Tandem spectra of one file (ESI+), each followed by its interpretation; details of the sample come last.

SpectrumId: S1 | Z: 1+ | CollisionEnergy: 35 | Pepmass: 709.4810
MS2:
596.335, 0.08
597.463, 1.00 (C35H66O5P+ (loss of C5H4O3))
691.431, 0.06
Annotation: Ion formula probably C40H70O8P+. A better scan would help confirm this. Confidence 0.70. It comes off at 2828 s.
Candidates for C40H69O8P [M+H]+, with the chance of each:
CCC=CCC=CCC=CCC=CCCCCCCCCC(=O)OC(COC(=O)CCCCCCCC=CCCCC)COP(=O)(O)OC 11%
CCC=CCC=CCC=CCCCCCCCCCC(=O)OC(COC(=O)CCCCCCCC=CCC=CCCC)COP(=O)(O)OC 6%
CCC=CCC=CCC=CCCCCCC(=O)OC(COC(=O)CCCCCCCCCC=CCC=CCCCCC)COP(=O)(O)OC 5%
CCC=CCC=CCC=CCCCCCCCC(=O)OC(COC(=O)CCCCCCCC=CCC=CCCCCC)COP(=O)(O)OC 5%
CCC=CCC=CCC=CCC=CCCCCCCC(=O)OC(COC(=O)CCCCCCCC=CCCCCCC)COP(=O)(O)OC 4%
other 69%

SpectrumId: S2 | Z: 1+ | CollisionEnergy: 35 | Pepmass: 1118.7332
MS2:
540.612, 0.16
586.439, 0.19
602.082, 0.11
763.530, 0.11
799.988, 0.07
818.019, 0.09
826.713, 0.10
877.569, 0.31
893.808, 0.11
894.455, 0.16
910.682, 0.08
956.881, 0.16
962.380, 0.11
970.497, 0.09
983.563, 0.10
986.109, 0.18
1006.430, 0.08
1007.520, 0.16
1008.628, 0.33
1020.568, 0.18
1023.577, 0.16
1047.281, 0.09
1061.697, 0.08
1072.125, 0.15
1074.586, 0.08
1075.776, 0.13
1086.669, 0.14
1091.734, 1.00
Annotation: Ion formula probably C60H96N9O11+. Another ion of the same compound would help confirm this. Some main peaks are unassigned, so the spectrum may be mixed. It comes off at 2956 s.

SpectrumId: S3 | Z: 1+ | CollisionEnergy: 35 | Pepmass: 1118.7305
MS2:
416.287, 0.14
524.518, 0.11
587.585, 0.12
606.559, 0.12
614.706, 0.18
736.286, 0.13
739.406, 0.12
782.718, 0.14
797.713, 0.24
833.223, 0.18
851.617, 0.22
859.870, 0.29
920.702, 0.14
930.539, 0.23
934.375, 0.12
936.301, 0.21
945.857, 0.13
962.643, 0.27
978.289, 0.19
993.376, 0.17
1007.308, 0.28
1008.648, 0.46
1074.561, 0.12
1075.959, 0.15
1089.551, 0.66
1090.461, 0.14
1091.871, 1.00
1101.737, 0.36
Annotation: Ion formula probably C60H96N9O11+. Another ion of the same compound would help confirm this. Some main peaks are unassigned, so the spectrum may be mixed. It comes off at 2995 s.

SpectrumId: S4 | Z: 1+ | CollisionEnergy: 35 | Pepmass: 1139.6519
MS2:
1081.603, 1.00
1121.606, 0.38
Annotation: Likely Aureobasidin A, CCC(C)C1NC(=O)C2CCCN2C(=O)C(Cc2ccccc2)N(C)C(=O)C(Cc2ccccc2)NC(=O)C(C(C)C)N(C)C(=O)C(C(C)CC)OC(=O)C(C(C)(C)O)N(C)C(=O)C(CC(C)C)NC(=O)C(C(C)C)N(C)C1=O or a close isomer (C60H92N8O11, [M+K]+). Another ion of the same compound would help confirm this. Confidence 0.78. It comes off at 3068 s.

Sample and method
Source given for the study: Brassica oleracea var. capitata
MS platform: LTQ-FT (Thermo Fisher Scientific)
Sample metadata: cultivar: Satsukiou; tissue: leaf; organism: Brassica oleracea var. capitata
Data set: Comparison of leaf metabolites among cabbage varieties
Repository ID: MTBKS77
